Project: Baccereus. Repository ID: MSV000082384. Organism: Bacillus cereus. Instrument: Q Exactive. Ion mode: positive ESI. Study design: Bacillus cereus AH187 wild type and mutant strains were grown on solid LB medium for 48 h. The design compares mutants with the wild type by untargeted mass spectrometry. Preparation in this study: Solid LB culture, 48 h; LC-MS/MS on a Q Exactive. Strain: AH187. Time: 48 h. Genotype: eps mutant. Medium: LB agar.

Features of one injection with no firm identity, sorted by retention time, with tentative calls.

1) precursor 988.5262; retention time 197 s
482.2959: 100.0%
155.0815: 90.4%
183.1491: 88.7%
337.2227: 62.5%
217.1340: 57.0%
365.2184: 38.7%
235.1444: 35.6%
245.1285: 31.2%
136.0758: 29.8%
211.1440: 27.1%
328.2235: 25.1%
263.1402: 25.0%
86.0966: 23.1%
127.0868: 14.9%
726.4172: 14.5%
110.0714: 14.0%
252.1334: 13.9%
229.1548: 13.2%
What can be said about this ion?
Low-mass fragments fit 127.0868 C6H11N2O+, 110.0714 C5H8N3+, 86.0966 C5H12N+.

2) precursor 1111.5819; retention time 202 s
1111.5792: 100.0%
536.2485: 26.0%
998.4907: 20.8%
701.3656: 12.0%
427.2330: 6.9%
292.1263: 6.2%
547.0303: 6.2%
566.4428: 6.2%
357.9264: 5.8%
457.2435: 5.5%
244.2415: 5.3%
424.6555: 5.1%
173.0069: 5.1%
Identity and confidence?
Ion C55H80N10NaO13+, likely [M+Na]+ of C55H80N10O13; structure open. This ion alone may not settle the call.

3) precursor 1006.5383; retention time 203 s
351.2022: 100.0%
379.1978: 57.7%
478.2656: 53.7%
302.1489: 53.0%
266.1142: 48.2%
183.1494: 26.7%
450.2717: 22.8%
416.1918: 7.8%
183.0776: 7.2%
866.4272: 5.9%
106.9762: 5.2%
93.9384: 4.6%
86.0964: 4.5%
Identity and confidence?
Ion C49H77KN9O11+, likely [M+K]+ of C49H77N9O11; structure open. This ion alone may not settle the call.

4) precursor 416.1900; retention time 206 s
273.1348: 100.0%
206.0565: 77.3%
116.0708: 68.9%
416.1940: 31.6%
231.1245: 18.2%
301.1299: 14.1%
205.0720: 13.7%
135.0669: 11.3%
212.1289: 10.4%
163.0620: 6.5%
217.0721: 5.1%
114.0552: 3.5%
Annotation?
Best ion formula, uncertain: C17H31NNaO9+. This ion alone may not settle the call.

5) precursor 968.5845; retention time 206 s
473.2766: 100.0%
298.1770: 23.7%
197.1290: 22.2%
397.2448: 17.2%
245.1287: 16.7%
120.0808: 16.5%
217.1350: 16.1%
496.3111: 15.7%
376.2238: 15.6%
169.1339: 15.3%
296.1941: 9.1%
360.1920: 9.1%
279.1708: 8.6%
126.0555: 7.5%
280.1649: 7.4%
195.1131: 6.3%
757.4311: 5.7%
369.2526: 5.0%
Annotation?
Tentatively CC(C)CC(NC(=O)C(Cc1ccccc1)NC(=O)C1CCCN1C(=O)C1CCCN1C(=O)C(NC(=O)C(NC(=O)C(NC(=O)C1CCCN1C(=O)C(N)C(C)O)C(C)C)C(C)C)C(C)C)C(=O)O or a related isomer (C49H77N9O11, [M+H]+).
Possible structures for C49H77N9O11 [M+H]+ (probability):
CC(C)CC(NC(=O)C(Cc1ccccc1)NC(=O)C1CCCN1C(=O)C1CCCN1C(=O)C(NC(=O)C(NC(=O)C(NC(=O)C1CCCN1C(=O)C(N)C(C)O)C(C)C)C(C)C)C(C)C)C(=O)O (0.29)
something else (0.71)

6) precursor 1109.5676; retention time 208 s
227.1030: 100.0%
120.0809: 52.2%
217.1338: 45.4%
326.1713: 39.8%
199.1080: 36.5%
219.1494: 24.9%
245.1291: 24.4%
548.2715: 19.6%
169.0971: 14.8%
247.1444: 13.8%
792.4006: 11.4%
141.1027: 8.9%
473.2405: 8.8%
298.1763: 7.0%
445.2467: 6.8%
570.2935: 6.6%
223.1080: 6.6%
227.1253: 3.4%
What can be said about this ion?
Fragment formulas: 245.1291 C14H17N2O2+, 227.1030 C10H15N2O4+, 219.1494 C13H19N2O+, 217.1338 C13H17N2O+, 199.1080 C9H15N2O3+, 120.0809 C8H10N+. Tentatively CC(NC(=O)C(NC(=O)C(N)Cc1ccccc1)C(C)C)C(=O)N1CCCC1C(=O)NC(Cc1ccccc1)C(=O)N1CCCC1C(=O)NC(CCC(=O)O)C(=O)NC(C(=O)NC(Cc1ccccc1)C(=O)NCC(=O)O)C(C)C or a related isomer (C57H76N10O13, [M+H]+).

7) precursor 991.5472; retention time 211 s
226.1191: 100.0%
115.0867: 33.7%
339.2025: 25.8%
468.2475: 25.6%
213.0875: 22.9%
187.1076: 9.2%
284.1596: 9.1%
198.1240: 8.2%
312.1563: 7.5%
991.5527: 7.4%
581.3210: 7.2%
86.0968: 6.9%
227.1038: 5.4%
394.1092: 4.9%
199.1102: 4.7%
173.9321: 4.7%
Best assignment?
Low-mass fragments fit 115.0867 C5H11N2O+, 86.0968 C5H12N+.

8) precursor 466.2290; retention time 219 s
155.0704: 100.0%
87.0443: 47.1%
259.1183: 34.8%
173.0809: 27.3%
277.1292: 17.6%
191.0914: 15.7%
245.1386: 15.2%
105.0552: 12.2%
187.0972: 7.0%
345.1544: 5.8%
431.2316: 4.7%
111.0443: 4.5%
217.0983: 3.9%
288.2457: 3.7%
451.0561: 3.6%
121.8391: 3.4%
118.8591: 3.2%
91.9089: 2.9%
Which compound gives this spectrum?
Assigned ions: 277.1292 C12H21O7+, 259.1183 C12H19O6+, 191.0914 C8H15O5+, 173.0809 C8H13O4+, 155.0704 C8H11O3+, 87.0443 C4H7O2+. [M+NH4]+ of C20H32O11, probably CC(O)CC(=O)OC(C)CC(=O)OC(C)CC(=O)OC(C)CC(=O)OC(C)CC(=O)O.
Possible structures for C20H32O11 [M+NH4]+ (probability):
CC(O)CC(=O)OC(C)CC(=O)OC(C)CC(=O)OC(C)CC(=O)OC(C)CC(=O)O (0.72)
something else (0.28)

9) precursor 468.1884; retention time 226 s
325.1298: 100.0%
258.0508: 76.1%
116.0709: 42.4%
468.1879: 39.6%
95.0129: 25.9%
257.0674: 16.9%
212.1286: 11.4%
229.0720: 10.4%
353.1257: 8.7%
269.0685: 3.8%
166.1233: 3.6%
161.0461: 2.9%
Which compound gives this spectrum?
Low-mass fragments fit 116.0709 C5H10NO2+, 95.0129 C5H3O2+.

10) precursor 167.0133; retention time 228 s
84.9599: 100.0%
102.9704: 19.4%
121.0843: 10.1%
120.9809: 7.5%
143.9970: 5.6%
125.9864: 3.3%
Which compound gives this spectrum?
Reads as inorganic or metal-containing ion.

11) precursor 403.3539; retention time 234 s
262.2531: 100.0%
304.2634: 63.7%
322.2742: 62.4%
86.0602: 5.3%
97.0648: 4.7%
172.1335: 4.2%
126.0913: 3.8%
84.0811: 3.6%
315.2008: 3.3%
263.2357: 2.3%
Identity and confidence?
Low-mass fragments fit 86.0602 C4H8NO+. Tentative formulas, best first: C22H47N2O4+ (66% of fragment height).

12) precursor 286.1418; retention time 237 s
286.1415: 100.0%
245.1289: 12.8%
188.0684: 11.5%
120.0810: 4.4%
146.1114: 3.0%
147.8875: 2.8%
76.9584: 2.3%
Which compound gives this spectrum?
Best ion formula, uncertain: C15H21NNaO3+.

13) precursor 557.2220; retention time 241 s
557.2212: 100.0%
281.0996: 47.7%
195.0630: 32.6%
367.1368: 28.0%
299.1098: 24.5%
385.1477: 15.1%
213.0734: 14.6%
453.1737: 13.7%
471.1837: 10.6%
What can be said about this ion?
[M+Na]+ of C24H38O13, probably CC(O)CC(=O)OC(C)CC(=O)OC(C)CC(=O)OC(C)CC(=O)OC(C)CC(=O)OC(C)CC(=O)O.
Possible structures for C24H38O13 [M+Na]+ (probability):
CC(O)CC(=O)OC(C)CC(=O)OC(C)CC(=O)OC(C)CC(=O)OC(C)CC(=O)OC(C)CC(=O)O (0.79)
something else (0.21)

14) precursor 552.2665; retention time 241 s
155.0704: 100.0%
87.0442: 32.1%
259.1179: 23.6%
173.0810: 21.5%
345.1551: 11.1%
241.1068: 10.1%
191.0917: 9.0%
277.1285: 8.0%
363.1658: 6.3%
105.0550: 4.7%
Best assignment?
[M+NH4]+ of C24H38O13, probably CC(O)CC(=O)OC(C)CC(=O)OC(C)CC(=O)OC(C)CC(=O)OC(C)CC(=O)OC(C)CC(=O)O. Class: Carboxylic acids and derivatives.
Possible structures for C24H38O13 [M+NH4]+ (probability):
CC(O)CC(=O)OC(C)CC(=O)OC(C)CC(=O)OC(C)CC(=O)OC(C)CC(=O)OC(C)CC(=O)O (0.76)
something else (0.24)

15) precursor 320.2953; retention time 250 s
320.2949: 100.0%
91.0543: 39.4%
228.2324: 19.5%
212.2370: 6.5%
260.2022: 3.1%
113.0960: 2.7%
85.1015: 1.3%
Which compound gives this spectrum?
Ion C21H38NO+, likely [M]+ of C21H38NO; structure open.
Possible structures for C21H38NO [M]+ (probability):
benzyl-(12-hydroxydodecyl)-dimethylazanium, C[N+](C)(CCCCCCCCCCCCO)Cc1ccccc1 (0.30)
benzyl-(2-hydroxydodecyl)-dimethylazanium, CCCCCCCCCCC(O)C[N+](C)(C)Cc1ccccc1 (0.12)
benzyl-(11-hydroxydodecyl)-dimethylazanium, CC(O)CCCCCCCCCC[N+](C)(C)Cc1ccccc1 (0.10)
something else (0.48)

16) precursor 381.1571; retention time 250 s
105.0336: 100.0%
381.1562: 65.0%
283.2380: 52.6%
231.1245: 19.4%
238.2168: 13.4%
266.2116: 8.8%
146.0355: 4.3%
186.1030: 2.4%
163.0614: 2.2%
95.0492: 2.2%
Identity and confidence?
Best ion formula, uncertain: C20H21N4O4+.
Possible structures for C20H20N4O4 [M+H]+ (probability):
CCC(C)C(C(=O)O)N(C(=O)c1ccccc1)C(=O)c1cccc(N=[N+]=[N-])c1 (in silico) (0.12)
something else (0.88)

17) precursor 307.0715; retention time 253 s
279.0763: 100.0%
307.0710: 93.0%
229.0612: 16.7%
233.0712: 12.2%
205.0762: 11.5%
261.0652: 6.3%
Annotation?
Mass differences fit CO to 279.0763, C2H2O3 to 233.0712. Ion C17H11N2O4+, likely [M+H]+ of C17H10N2O4; structure open.
Possible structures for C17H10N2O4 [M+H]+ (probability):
O=C(O)c1cc2c([nH]c3ccccc32)c(C(=O)c2ccco2)n1 (in silico) (0.11)
1-cyano-4-hydroxy-7-phenoxyisoquinoline-3-carboxylic acid, N#Cc1nc(C(=O)O)c(O)c2ccc(Oc3ccccc3)cc12 (0.06)
O=C(O)c1cc(=O)c2ccc3c(ccc4c(=O)cc[nH]c43)c2[nH]1 (0.05)
something else (0.78)

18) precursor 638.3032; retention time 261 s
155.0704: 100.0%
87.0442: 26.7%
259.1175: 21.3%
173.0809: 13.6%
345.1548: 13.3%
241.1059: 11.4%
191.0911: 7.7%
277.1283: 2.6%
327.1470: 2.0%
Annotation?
Fragment formulas: 259.1175 C12H19O6+, 155.0704 C8H11O3+, 87.0442 C4H7O2+. [M+NH4]+ of C28H44O15, probably CC(O)CC(=O)OC(C)CC(=O)OC(C)CC(=O)OC(C)CC(=O)OC(C)CC(=O)OC(C)CC(=O)OC(C)CC(=O)O.
Possible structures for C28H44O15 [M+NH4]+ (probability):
CC(O)CC(=O)OC(C)CC(=O)OC(C)CC(=O)OC(C)CC(=O)OC(C)CC(=O)OC(C)CC(=O)OC(C)CC(=O)O (0.75)
something else (0.25)

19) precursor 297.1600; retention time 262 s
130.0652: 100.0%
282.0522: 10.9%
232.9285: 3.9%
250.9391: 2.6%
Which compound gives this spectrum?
Ion C18H21N2O2+, likely [M+H]+ of C18H20N2O2; structure open.

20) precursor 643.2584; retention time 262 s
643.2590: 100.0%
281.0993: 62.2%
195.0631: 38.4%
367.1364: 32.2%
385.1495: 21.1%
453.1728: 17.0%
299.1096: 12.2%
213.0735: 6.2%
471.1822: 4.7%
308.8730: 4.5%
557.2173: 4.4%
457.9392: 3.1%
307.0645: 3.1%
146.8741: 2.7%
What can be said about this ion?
Assigned ions: 453.1728 C20H30NaO10+, 385.1495 C18H25O9+, 367.1364 C16H24NaO8+, 299.1096 C12H20NaO7+, 281.0993 C12H18NaO6+, 195.0631 C8H12NaO4+. [M+Na]+ of C28H44O15, probably CC(O)CC(=O)OC(C)CC(=O)OC(C)CC(=O)OC(C)CC(=O)OC(C)CC(=O)OC(C)CC(=O)OC(C)CC(=O)O.
Possible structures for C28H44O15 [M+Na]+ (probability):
CC(O)CC(=O)OC(C)CC(=O)OC(C)CC(=O)OC(C)CC(=O)OC(C)CC(=O)OC(C)CC(=O)OC(C)CC(=O)O (0.79)
something else (0.21)

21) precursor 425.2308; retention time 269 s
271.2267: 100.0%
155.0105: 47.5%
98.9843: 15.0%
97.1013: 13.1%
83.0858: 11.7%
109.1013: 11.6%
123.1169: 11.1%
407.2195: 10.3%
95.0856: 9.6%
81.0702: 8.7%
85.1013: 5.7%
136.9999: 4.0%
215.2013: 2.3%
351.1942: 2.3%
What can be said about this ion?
Mass differences fit H2O to 407.2195. Main product ions: 271.2267 C16H31O3+, 155.0105 C3H8O5P+, 109.1013 C8H13+, 98.9843 H4O4P+, 97.1013 C7H13+, 83.0858 C6H11+. Best ion formula, uncertain: C19H38O8P+.

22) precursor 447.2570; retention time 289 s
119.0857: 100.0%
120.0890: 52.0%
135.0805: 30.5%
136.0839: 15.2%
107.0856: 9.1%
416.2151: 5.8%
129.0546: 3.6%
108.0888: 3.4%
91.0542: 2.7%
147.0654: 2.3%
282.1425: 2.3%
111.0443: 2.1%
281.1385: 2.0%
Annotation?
Best ion formula, uncertain: C25H36NO6+. The selected precursor is its M+1 isotope peak.

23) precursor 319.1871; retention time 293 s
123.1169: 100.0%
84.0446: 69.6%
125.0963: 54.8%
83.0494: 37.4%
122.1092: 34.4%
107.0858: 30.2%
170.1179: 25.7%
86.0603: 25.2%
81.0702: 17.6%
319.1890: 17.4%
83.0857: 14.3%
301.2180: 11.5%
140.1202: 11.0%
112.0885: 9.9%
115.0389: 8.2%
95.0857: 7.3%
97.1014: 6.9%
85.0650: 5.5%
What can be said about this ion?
Ion C14H27N2O6+, likely [M+NH4]+ of C14H23NO6; structure open. This ion alone may not settle the call.

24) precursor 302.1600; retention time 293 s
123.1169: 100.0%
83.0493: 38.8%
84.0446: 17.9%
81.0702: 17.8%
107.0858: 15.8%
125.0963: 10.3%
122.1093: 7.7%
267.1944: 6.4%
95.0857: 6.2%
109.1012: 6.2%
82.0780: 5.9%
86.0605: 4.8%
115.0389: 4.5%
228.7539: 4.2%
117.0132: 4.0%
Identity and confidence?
Best ion formula, uncertain: C14H24NO6+.

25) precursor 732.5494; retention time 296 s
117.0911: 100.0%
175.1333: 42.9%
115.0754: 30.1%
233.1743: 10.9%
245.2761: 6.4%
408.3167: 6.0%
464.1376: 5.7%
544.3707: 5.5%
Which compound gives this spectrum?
Fragment formulas: 175.1333 C9H19O3+, 117.0911 C6H13O2+. [M+NH4]+ of C36H74O13, probably PPG (12), CC(O)COC(C)COC(C)COC(C)COC(C)COC(C)COC(C)COC(C)COC(C)COC(C)COC(C)COC(C)CO. Class: Organooxygen compounds.
Possible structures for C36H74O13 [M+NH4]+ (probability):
PPG (12), CC(O)COC(C)COC(C)COC(C)COC(C)COC(C)COC(C)COC(C)COC(C)COC(C)COC(C)COC(C)CO (0.87)
something else (0.13)
